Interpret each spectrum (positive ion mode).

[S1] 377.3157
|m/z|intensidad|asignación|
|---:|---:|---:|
|95.086|29||
|121.076|999|C7H9N2+|
|135.092|185|C8H11N2+|
|139.087|421|C7H11N2O+|
|149.107|62|C9H13N2+|
|153.102|41|C8H13N2O+|
|377.319|318|C23H41N2O2+ precursor|
Annotation: Likely formula C23H40N2O2 ([M+H]+, ion C23H41N2O2+). Eluted at 8.0 min.
Structure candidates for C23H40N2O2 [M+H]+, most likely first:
- CCCCCCCCCCCCCCCC(=O)OCc1cnc(C)c(C)n1 (in silico), p=0.09
- CCCCCCCCCCCCCCCC(=O)OCc1cnc(C)nc1C (in silico), p=0.04
- none of these, p=0.87

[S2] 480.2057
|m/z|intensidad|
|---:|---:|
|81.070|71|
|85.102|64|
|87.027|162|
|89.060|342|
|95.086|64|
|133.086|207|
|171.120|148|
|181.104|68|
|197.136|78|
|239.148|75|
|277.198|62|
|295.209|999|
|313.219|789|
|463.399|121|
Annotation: Formula candidates: C24H34NO7S+ (score 0.51, explains 95%). If C24H34NO7S+: assigned ions: 295.209 C18H31OS+, 277.198 C18H29S+, 239.148 C10H23O6+, 197.136 C12H21S+, 181.104 C11H17S+, 171.120 C10H19S+, 95.086 C7H11+, 87.027 C4H7S+, 85.102 C6H13+, 81.070 C6H9+. Eluted at 7.8 min.

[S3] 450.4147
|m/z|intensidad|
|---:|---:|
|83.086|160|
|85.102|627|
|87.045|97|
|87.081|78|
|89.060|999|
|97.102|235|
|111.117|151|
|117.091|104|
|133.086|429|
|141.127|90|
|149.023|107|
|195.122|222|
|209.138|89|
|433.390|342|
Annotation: Precursor loses NH3 to 433.390. By mass alone: 111.117 C8H15+, 97.102 C7H13+, 89.060 C4H9O2+, 87.081 C5H11O+, 87.045 C4H7O2+, 85.102 C6H13+, 83.086 C6H11+. Commonly read as 89.060 (polyethylene glycol unit), though other structures fit. Eluted at 7.9 min.

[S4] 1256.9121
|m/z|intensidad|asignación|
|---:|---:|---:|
|83.086|37||
|85.102|125|C6H13+|
|87.045|288|C4H7O2+|
|89.060|999|C4H9O2+|
|111.117|51|C8H15+|
|117.091|150|C6H13O2+|
|131.070|41|C6H11O3+|
|133.086|422|C6H13O3+|
|177.113|149|C8H17O4+|
|226.871|33||
|302.860|31||
|306.123|31||
|443.827|36||
|600.676|35||
Annotation: Likely formula C62H126O23 ([M+NH4]+, ion C62H130NO23+). Eluted at 8.0 min.
Structure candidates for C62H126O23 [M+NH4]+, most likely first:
- CCCCCCCCCCCCCCCCCCOCCOCCOCCOCCOCCOCCOCCOCCOCCOCCOCCOCCOCCOCCOCCOCCOCCOCCOCCOCCOCCOCCO, p=0.41
- none of these, p=0.59

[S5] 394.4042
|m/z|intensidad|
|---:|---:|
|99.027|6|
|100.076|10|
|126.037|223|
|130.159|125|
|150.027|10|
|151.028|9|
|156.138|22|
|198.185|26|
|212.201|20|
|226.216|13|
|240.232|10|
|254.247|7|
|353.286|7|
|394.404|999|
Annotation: Ion formula probably C26H52NO+. Eluted at 7.8 min.

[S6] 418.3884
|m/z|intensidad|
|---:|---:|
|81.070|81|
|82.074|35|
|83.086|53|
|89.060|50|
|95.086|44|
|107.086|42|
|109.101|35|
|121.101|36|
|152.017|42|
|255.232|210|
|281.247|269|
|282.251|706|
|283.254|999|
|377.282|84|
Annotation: By mass alone: 89.060 C4H9O2+, 83.086 C6H11+, 81.070 C6H9+. Eluted at 7.9 min.

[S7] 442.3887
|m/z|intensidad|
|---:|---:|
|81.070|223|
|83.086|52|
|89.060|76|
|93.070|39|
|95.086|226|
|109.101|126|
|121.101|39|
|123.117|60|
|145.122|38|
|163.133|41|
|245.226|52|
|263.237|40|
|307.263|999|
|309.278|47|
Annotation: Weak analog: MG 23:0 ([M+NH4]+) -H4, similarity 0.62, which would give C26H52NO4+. Formula candidates: C26H52NO4+ (score 0.39, explains 74%). By mass alone: 123.117 C9H15+, 109.101 C8H13+, 95.086 C7H11+, 89.060 C4H9O2+, 83.086 C6H11+, 81.070 C6H9+. Eluted at 8.1 min.

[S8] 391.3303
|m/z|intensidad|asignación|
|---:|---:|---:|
|121.076|167|C7H9N2+|
|135.092|999|C8H11N2+|
|139.087|62|C7H11N2O+|
|149.023|159||
|149.107|204|C9H13N2+|
|153.102|248|C8H13N2O+|
|167.118|49|C9H15N2O+|
|391.333|472|C24H43N2O2+ precursor|
Annotation: Ion formula probably C24H43N2O2+. Eluted at 8.3 min.

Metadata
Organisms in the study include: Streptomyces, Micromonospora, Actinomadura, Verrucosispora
MS platform: Q Exactive
Study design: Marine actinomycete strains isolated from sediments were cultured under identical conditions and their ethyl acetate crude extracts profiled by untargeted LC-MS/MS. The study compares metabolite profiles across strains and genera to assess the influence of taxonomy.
Preparation in this study: Strains grown 7 days in medium A1 at 30 C, broth extracted with EtOAc, dissolved in MeOH at 2 mg/mL; Vanquish UHPLC, Kinetex C18 column, Q Exactive positive mode DDA.
Run details: material: bacterial culture crude extract; medium: medium A1; strain: PTE-028; method: Q Exactive, C18, positive mode; time: 7 days; extract: ethyl acetate
Study: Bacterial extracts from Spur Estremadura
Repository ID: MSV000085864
